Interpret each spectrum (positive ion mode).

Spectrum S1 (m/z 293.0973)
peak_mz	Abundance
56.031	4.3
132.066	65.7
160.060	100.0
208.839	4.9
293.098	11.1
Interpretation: Tentatively EDTA, O=C(O)CN(CCN(CC(=O)O)CC(=O)O)CC(=O)O (C10H16N2O8, [M+H]+). Class: Carboxylic acids and derivatives. Observed at 1.9 min.
Fragment ions: 293.098 = precursor | 160.060 = C6H10NO4+ loss of C4H7NO4 | 132.066 = C5H10NO3+ loss of C5H7NO5
Possible structures for C10H16N2O8 [M+H]+ (probability): EDTA, O=C(O)CN(CCN(CC(=O)O)CC(=O)O)CC(=O)O: 61% | other: 39%

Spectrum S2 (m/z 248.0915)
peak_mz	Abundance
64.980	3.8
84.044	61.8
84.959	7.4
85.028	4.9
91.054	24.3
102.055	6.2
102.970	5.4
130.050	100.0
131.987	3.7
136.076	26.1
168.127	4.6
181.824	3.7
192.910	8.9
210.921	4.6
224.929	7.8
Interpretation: [M+H-H2O]+ of C13H15NO5; a weak lead is N-Phenylacetylglutamic acid, O=C(O)CCC(NC(=O)Cc1ccccc1)C(=O)O or something close to it. Class: Carboxylic acids and derivatives. Observed at 2.1 min.
Fragment ions: 136.076 = C8H10NO+ loss of C5H4O3 | 130.050 = C5H8NO3+ loss of C8H6O | 102.055 = C4H8NO2+ loss of C9H6O2 | 91.054 = C7H7+ loss of C6H7NO4 | 85.028 = C4H5O2+ loss of C9H9NO2 | 84.044 = C4H6NO+ loss of C9H8O3
Possible structures for C13H15NO5 [M+H-H2O]+ (probability): N-Phenylacetylglutamic acid, O=C(O)CCC(NC(=O)Cc1ccccc1)C(=O)O: 22% | other: 78%

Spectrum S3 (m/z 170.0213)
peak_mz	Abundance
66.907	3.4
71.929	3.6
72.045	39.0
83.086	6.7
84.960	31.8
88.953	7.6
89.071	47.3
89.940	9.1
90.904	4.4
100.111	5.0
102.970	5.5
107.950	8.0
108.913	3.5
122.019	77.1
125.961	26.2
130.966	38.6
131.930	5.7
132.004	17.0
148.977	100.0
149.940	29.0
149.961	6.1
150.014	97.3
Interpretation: Reads as inorganic or metal-containing ion. Observed at 2.3 min.

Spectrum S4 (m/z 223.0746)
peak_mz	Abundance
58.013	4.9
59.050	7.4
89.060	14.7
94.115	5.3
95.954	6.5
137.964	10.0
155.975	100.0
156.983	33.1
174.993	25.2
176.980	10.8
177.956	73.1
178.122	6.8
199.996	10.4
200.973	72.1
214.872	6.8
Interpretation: Low-mass fragments fit 89.060 C4H9O2+, 59.050 C3H7O+. Formula: undetermined. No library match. Observed at 2.7 min.

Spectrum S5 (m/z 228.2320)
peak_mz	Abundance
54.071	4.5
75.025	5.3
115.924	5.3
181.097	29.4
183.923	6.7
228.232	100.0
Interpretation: Reads as inorganic or metal-containing ion. A better scan would help confirm this. Observed at 2.8 min.

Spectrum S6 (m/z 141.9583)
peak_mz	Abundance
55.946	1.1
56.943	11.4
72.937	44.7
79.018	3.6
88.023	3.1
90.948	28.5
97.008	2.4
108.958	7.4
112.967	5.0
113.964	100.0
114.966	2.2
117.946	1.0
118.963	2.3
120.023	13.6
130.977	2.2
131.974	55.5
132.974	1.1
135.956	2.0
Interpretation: Reads as inorganic or metal-containing ion. Observed at 3.3 min.

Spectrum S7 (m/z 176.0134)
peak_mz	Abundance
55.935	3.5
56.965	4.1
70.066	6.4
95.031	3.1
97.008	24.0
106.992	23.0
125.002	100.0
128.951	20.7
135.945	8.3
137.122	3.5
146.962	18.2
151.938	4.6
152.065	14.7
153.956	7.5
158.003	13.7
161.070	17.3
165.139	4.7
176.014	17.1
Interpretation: Neutral losses: H2O to 158.003. Formula: undetermined. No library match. Observed at 3.4 min.

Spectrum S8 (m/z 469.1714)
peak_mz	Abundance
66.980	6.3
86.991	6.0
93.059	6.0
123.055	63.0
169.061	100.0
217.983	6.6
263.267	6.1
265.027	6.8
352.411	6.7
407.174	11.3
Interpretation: Low-mass fragments fit 169.061 C7H9N2O3+, 123.055 C6H7N2O+. Formula: undetermined. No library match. Observed at 3.7 min.

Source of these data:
Organism or sample type: Homo sapiens
Instrument: Q Exactive
Preparation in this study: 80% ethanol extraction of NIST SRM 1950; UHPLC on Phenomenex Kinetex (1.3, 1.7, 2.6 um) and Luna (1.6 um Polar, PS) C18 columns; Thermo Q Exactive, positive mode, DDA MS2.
Material: serum (NIST SRM 1950)
Dose: dilution factor 1
Method: Kinetex 2.6 um C18
Extract: 80% ethanol
Study: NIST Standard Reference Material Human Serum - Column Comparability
